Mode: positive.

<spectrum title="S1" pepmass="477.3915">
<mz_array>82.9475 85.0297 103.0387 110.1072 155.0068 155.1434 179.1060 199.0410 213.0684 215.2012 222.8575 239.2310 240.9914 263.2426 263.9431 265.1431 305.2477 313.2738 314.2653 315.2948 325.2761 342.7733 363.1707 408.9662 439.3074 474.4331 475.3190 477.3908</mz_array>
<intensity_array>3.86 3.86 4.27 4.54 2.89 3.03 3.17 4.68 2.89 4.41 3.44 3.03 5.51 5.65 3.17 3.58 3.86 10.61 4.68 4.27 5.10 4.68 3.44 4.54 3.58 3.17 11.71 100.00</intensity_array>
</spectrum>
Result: Ion formula probably C28H54NaO4+. Another ion of the same compound would help confirm this. RT 541 s.

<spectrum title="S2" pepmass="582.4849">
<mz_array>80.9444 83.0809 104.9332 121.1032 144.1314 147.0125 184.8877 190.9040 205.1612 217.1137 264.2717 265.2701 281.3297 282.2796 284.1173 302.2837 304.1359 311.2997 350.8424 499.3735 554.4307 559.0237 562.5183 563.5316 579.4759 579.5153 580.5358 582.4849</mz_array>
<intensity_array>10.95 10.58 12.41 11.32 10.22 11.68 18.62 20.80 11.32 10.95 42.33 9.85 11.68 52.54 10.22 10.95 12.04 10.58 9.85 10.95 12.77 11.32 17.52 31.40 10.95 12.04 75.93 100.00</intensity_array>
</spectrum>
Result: Composition C36H65NNaO3+; not identified further. Another ion of the same compound would help confirm this. Some main peaks are unassigned, so the spectrum may be mixed. RT 541 s.

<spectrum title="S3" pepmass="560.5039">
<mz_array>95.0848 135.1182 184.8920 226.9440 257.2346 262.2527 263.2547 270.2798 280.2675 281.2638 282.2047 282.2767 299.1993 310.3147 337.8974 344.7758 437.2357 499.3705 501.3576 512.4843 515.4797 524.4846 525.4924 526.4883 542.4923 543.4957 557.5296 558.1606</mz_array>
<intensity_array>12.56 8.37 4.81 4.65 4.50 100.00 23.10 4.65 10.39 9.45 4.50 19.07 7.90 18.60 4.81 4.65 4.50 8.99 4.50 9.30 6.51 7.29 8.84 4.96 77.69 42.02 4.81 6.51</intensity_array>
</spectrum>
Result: Tentatively the lipid Cer 36:4;O2 (C36H65NO3, [M+H]+). RT 542 s.
Fragment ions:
- m/z 95.0848 C7H11+
- m/z 262.2527 C18H32N+
- m/z 270.2798 C17H36NO+
- m/z 282.2047 C16H28NO3+
- m/z 282.2767 C18H36NO+
- m/z 299.1993 C20H27O2+
- m/z 512.4843 C35H62NO+ (loss of CH4O2)
- m/z 515.4797 C35H63O2+ (loss of CH3NO)
- m/z 524.4846 C36H62NO+ (loss of 2 H2O)
- m/z 542.4923 C36H64NO2+ (loss of H2O)

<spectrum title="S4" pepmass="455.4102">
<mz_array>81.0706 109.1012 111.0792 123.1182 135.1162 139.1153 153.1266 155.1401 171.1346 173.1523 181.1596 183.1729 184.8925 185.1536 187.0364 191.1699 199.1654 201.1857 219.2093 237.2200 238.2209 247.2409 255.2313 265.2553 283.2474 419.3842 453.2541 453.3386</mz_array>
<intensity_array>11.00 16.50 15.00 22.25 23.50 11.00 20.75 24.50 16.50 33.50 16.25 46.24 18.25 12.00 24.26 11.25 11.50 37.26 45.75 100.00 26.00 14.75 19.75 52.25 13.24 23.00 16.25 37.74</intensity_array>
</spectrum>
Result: Likely formula C28H54O4 ([M+H]+, ion C28H55O4+). RT 542 s.
Candidates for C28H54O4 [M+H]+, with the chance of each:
- 8-dodecanoyloxyhexadecanoic acid, CCCCCCCCCCCC(=O)OC(CCCCCCCC)CCCCCCC(=O)O, p=22%
- FAHFA 28:0, CCCCCCCCCC(=O)OC(CCCCCCCCC)CCCCCCCC(=O)O, p=13%
- 12-decanoyloxyoctadecanoic acid, CCCCCCCCCC(=O)OC(CCCCCC)CCCCCCCCCCC(=O)O, p=8%
- 2-dodecanoyloxyhexadecanoic acid, CCCCCCCCCCCCCCC(OC(=O)CCCCCCCCCCC)C(=O)O, p=3%
- other, p=54%
Fragment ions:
- m/z 81.0706 C6H9+
- m/z 109.1012 C8H13+
- m/z 111.0792 C7H11O+
- m/z 135.1162 C10H15+
- m/z 153.1266 C10H17O+
- m/z 173.1523 C10H21O2+
- m/z 181.1596 C12H21O+
- m/z 183.1729 C12H23O+
- m/z 185.1536 C11H21O2+
- m/z 201.1857 C12H25O2+
- m/z 219.2093 C16H27+
- m/z 237.2200 C16H29O+
- m/z 247.2409 C18H31+
- m/z 255.2313 C16H31O2+
- m/z 419.3842 C28H51O2+ (loss of 2 H2O)

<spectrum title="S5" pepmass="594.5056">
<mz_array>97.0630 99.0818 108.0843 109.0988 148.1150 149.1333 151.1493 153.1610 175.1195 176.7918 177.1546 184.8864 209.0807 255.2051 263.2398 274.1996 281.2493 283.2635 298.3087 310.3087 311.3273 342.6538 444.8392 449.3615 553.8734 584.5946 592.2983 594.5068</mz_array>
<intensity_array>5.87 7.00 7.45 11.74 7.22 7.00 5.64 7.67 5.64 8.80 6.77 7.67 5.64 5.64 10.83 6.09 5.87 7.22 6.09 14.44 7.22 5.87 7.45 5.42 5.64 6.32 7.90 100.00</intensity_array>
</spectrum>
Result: Ion formula probably C36H68NO5+. This scan alone may not settle the call. RT 544 s.

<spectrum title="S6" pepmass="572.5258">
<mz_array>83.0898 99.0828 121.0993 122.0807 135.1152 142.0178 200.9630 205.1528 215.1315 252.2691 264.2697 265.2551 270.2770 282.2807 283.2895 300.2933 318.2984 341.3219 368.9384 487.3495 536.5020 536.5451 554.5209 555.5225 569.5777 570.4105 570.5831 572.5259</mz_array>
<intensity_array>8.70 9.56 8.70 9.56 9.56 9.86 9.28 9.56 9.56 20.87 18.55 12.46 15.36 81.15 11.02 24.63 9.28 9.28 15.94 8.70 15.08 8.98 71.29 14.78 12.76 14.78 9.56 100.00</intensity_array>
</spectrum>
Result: Tentatively the lipid Cer 34:0;O4 (C34H69NO5, [M+H]+). RT 545 s.

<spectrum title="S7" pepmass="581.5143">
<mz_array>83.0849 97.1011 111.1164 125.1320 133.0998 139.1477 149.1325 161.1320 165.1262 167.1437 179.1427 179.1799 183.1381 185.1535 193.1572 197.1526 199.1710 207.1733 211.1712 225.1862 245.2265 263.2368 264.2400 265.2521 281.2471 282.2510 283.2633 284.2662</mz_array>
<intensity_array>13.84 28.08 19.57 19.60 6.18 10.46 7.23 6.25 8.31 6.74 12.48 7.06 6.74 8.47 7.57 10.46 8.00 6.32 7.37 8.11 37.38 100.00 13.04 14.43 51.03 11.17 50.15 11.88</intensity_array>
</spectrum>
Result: [M+H]+ of C36H68O5; a weak lead is 12-[(Z,12R)-12-hydroxyoctadec-9-enoyl]oxyoctadecanoic acid, CCCCCCC(O)CC=CCCCCCCCC(=O)OC(CCCCCC)CCCCCCCCCCC(=O)O or something close to it. Class: Fatty Acyls. RT 546 s.
Candidates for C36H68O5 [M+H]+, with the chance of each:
- 12-[(Z,12R)-12-hydroxyoctadec-9-enoyl]oxyoctadecanoic acid, CCCCCCC(O)CC=CCCCCCCCC(=O)OC(CCCCCC)CCCCCCCCCCC(=O)O, p=24%
- other, p=76%
Fragment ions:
- m/z 83.0849 C6H11+
- m/z 97.1011 C7H13+
- m/z 111.1164 C8H15+
- m/z 125.1320 C9H17+
- m/z 133.0998 C10H13+
- m/z 139.1477 C10H19+
- m/z 149.1325 C11H17+
- m/z 161.1320 C12H17+
- m/z 165.1262 C11H17O+
- m/z 167.1437 C11H19O+
- m/z 179.1427 C12H19O+
- m/z 179.1799 C13H23+
- m/z 183.1381 C11H19O2+
- m/z 185.1535 C11H21O2+
- m/z 193.1572 C13H21O+
- m/z 197.1526 C12H21O2+
- m/z 207.1733 C14H23O+
- m/z 245.2265 C18H29+
- m/z 263.2368 C18H31O+
- m/z 265.2521 C18H33O+
- m/z 281.2471 C18H33O2+
- m/z 283.2633 C18H35O2+

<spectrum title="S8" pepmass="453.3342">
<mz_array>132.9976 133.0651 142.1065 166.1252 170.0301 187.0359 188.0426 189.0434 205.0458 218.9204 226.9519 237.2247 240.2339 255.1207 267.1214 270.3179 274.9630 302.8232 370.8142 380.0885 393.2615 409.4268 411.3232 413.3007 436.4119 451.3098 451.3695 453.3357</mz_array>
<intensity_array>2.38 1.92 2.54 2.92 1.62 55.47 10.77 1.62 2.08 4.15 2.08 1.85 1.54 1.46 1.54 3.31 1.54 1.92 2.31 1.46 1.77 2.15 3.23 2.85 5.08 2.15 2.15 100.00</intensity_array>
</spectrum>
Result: Ion formula probably C30H45O3+. This scan alone may not settle the call. RT 546 s.

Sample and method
Sample origin: Homo sapiens
Mass spectrometer: impact
Extract: ethanol-water (9:1)
Material: feces
Time: day 2
Clinical group: healthy
Method: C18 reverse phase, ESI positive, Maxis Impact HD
Project: Malawi Legume Study
Repository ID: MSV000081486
